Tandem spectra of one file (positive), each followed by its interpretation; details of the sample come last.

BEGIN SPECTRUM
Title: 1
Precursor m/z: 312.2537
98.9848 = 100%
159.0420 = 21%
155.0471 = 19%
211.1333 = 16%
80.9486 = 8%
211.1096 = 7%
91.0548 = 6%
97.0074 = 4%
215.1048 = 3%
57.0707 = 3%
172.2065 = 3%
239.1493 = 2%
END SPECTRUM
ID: Ion formula C18H34NO3+; adduct and structure open. This scan alone may not settle the call. Much of the strong signal is not assigned to this ion. The spectrum may be mixed. Eluted at 1.7 min. CE 27.5.

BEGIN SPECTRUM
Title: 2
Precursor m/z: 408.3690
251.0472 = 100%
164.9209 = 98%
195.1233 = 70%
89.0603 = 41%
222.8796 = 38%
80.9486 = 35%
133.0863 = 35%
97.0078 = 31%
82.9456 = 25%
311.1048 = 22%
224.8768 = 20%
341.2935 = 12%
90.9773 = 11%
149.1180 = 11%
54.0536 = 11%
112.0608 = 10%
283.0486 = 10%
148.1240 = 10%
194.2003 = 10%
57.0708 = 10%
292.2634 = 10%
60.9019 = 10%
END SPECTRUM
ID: Best ion formula, uncertain: C22H50NO5+. The call may need more than this one scan. Much of the strong signal is not assigned to this ion. The spectrum may be mixed. Eluted at 1.7 min. CE 27.5.

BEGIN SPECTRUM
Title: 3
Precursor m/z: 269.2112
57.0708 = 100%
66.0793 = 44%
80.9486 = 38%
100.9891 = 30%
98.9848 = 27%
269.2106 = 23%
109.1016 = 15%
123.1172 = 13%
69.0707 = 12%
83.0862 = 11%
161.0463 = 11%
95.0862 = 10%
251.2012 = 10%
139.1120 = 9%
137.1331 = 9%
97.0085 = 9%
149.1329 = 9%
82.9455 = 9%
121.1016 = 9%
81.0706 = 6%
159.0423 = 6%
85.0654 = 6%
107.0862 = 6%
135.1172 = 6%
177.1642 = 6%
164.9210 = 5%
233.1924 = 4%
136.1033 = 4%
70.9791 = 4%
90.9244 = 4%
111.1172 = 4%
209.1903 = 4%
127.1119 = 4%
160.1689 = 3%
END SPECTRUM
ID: Best ion formula, uncertain: C16H29O3+. (p = 0.51) The spectrum may be mixed. Eluted at 1.7 min. CE 27.5.
Peaks:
- 57.0708 = C4H9+
- 69.0707 = C5H9+
- 81.0706 = C6H9+
- 83.0862 = C6H11+
- 85.0654 = C5H9O+
- 95.0862 = C7H11+
- 107.0862 = C8H11+
- 109.1016 = C8H13+
- 121.1016 = C9H13+
- 123.1172 = C9H15+
- 135.1172 = C10H15+
- 137.1331 = C10H17+
- 139.1120 = C9H15O+
- 149.1329 = C11H17+
- 177.1642 = C13H21+ (loss of C3H8O3)
- 251.2012 = C16H27O2+ (loss of H2O)
- 269.2106 = precursor

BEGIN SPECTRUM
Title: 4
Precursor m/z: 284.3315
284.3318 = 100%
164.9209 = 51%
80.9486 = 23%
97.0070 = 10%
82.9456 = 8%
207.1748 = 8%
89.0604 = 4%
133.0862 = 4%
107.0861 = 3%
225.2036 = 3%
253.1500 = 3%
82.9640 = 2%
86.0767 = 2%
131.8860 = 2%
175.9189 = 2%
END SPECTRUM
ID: Unknown. The spectrum may be mixed. Eluted at 1.7 min. CE 27.5.

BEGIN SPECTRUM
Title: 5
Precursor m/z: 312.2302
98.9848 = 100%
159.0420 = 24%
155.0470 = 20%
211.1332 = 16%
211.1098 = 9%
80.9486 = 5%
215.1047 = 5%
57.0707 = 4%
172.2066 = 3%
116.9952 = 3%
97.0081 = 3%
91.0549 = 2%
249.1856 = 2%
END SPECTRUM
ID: Best ion formula, uncertain: C14H35NO4P+. (p = 0.72) The spectrum may be mixed. Eluted at 1.7 min. CE 27.5.
Ranked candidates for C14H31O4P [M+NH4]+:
- dibutyl hexyl phosphate, CCCCCCOP(=O)(OCCCC)OCCCC (0.11)
- butyl ethyl octyl phosphate, CCCCCCCCOP(=O)(OCC)OCCCC (0.04)
- none of these (0.85)
Peaks:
- 98.9848 = H4O4P+
- 155.0470 = C4H12O4P+
- 211.1098 = C8H20O4P+

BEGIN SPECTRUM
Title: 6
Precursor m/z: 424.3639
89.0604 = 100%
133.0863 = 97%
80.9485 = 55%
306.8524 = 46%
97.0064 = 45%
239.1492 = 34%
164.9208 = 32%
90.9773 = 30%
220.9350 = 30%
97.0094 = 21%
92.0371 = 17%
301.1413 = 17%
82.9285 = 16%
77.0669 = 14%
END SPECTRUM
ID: Likely Laureth-5, CCCCCCCCCCCCOCCOCCOCCOCCOCCO or a close isomer (C22H46O6, [M+NH4]+). Much of the strong signal is not assigned to this ion. Eluted at 1.7 min. CE 27.5.

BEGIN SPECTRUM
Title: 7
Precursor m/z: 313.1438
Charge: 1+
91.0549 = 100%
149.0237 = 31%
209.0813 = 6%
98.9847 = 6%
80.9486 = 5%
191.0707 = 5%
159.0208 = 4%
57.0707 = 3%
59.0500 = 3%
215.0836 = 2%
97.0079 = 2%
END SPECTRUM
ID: Likely Benzyl butyl phthalate, CCCCOC(=O)c1ccccc1C(=O)OCc1ccccc1 or a close isomer (C19H20O4, [M+H]+). (p = 0.83). Eluted at 1.7 min. CE 27.5.
Ranked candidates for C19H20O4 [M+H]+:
- Benzyl butyl phthalate, CCCCOC(=O)c1ccccc1C(=O)OCc1ccccc1 (0.83)
- none of these (0.17)
Peaks:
- 91.0549 = C7H7+
- 149.0237 = C8H5O3+
- 191.0707 = C11H11O3+
- 209.0813 = C11H13O4+

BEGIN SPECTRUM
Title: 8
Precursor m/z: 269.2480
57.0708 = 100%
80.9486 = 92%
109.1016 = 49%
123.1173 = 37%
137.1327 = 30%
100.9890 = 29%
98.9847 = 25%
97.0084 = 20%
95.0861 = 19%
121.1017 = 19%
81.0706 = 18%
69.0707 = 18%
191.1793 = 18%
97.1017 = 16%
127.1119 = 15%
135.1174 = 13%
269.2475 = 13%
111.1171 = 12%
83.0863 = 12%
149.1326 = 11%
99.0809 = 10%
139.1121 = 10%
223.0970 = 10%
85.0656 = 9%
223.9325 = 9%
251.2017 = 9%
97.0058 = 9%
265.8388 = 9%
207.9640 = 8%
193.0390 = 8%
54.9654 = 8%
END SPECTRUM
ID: Likely formula C17H32O2 ([M+H]+, ion C17H33O2+). (p = 0.88) The spectrum may be mixed. Eluted at 1.7 min. CE 27.5.
Peaks:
- 57.0708 = C4H9+
- 69.0707 = C5H9+
- 81.0706 = C6H9+
- 83.0863 = C6H11+
- 85.0656 = C5H9O+
- 95.0861 = C7H11+
- 97.1017 = C7H13+
- 99.0809 = C6H11O+
- 109.1016 = C8H13+
- 111.1171 = C8H15+
- 121.1017 = C9H13+
- 123.1173 = C9H15+
- 127.1119 = C8H15O+
- 135.1174 = C10H15+
- 137.1327 = C10H17+
- 139.1121 = C9H15O+
- 191.1793 = C14H23+ (loss of C3H10O2)
- 269.2475 = precursor

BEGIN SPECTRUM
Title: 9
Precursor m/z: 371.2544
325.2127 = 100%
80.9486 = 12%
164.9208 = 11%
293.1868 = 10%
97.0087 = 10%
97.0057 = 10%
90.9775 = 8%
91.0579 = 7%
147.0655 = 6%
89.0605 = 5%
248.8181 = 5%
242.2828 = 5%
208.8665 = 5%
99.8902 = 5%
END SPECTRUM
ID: Best ion formula, uncertain: C19H35N2O5+. This ion alone may not settle the call. (p = 0.80). Eluted at 1.7 min. CE 27.5.
Peaks:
- 147.0655 = C6H11O4+
- 293.1868 = C16H25N2O3+ (loss of C3H10O2)
- 325.2127 = C17H29N2O4+ (loss of C2H6O)

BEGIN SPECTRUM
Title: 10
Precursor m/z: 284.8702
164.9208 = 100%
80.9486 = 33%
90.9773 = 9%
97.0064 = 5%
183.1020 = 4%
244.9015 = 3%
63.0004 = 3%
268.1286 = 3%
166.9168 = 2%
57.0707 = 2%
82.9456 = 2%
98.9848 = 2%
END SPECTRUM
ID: Likely inorganic or metal-containing ion. (p = 0.80) The spectrum may be mixed. Eluted at 1.7 min. CE 27.5.

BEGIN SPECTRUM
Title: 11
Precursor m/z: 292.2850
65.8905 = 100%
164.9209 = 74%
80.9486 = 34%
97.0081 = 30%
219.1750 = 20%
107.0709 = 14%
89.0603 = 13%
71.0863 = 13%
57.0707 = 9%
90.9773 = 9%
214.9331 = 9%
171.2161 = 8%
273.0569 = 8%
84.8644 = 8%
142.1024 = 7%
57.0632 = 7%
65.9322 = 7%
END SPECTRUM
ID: Best ion formula, uncertain: C16H38NO3+. Much of the strong signal is not assigned to this ion. Eluted at 1.7 min. CE 27.5.

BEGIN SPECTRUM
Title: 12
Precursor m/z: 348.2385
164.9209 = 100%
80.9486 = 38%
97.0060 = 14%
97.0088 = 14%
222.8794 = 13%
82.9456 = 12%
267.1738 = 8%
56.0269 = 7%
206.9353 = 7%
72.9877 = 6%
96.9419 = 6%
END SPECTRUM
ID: Best ion formula, uncertain: C17H34NO6+. The call may need more than this one scan. Much of the strong signal is not assigned to this ion. The spectrum may be mixed. Eluted at 1.8 min. CE 27.5.

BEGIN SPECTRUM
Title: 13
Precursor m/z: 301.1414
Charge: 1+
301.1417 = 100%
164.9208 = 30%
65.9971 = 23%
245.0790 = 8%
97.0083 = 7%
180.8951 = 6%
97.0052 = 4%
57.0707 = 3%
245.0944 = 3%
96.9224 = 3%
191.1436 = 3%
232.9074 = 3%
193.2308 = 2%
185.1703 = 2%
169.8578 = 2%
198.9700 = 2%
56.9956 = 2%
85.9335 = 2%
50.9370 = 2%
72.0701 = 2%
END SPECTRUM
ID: Ion formula C16H22NaO4+; adduct and structure open. This ion alone may not settle the call. Eluted at 1.8 min. CE 27.5.

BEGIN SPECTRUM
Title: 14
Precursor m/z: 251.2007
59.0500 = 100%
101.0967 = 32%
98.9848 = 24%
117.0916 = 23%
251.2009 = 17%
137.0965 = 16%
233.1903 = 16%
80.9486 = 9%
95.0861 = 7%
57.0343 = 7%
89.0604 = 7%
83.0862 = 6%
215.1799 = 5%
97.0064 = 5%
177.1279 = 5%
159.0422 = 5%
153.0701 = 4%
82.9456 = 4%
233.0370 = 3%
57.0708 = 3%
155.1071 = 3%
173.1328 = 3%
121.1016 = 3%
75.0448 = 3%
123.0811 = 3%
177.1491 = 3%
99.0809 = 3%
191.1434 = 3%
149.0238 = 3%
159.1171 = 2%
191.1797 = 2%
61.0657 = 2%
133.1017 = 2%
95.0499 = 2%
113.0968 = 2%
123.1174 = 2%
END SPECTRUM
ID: Likely formula C16H26O2 ([M+H]+, ion C16H27O2+). (p = 0.75) The spectrum may be mixed. Eluted at 1.7 min. CE 27.5.
Ranked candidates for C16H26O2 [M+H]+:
- Sclareolide, CC1(C)CCCC2(C)C1CCC1(C)OC(=O)CC12 (0.06)
- CC1(C)OC2(O)C3CCCCC3C3CCC1C32C (0.04)
- none of these (0.90)
Peaks:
- 57.0343 = C3H5O+
- 59.0500 = C3H7O+
- 83.0862 = C6H11+
- 95.0861 = C7H11+
- 101.0967 = C6H13O+
- 117.0916 = C6H13O2+
- 137.0965 = C9H13O+
- 177.1279 = C12H17O+ (loss of C4H10O)
- 215.1799 = C16H23+ (loss of 2 H2O)
- 233.1903 = C16H25O+ (loss of H2O)
- 251.2009 = precursor

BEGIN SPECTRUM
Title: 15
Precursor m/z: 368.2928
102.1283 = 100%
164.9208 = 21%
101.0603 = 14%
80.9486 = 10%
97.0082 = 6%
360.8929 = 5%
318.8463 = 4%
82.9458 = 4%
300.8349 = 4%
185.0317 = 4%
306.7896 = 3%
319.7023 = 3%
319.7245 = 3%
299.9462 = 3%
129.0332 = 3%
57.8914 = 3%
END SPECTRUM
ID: Low-mass fragments fit 102.1283 C6H16N+, 101.0603 C5H9O2+. Eluted at 1.8 min. CE 27.5.

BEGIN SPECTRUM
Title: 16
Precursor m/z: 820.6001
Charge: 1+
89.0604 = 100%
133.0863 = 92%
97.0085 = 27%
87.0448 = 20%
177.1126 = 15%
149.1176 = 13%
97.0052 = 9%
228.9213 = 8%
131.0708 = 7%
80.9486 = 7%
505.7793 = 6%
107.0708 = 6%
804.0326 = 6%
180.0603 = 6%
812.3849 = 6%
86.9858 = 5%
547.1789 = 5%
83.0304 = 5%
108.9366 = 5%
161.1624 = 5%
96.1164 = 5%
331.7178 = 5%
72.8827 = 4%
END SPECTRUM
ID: Best ion formula, uncertain: C40H86NO15+. (p = 0.67). Eluted at 1.8 min. CE 27.5.
Ranked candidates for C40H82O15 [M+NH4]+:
- CCCCCCCCCCCCOCCOCCOCCOCCOCCOCCOCCOCCOCCOCCOCCOCCOCCOCCO (0.50)
- none of these (0.50)
Peaks:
- 87.0448 = C4H7O2+
- 89.0604 = C4H9O2+
- 107.0708 = C4H11O3+
- 131.0708 = C6H11O3+
- 133.0863 = C6H13O3+
- 149.1176 = C7H17O3+
- 177.1126 = C8H17O4+

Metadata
Organism or sample type: Homo sapiens
Mass spectrometer: Thermo Q Exactive Orbitrap
This injection: strain: TERT-hWA; method: hexane phase; reversed phase C18; positive mode; treatment: adipogenic differentiation cocktail; time: day 6; material: Adipocyte spheroids; extract: hexane phase
Data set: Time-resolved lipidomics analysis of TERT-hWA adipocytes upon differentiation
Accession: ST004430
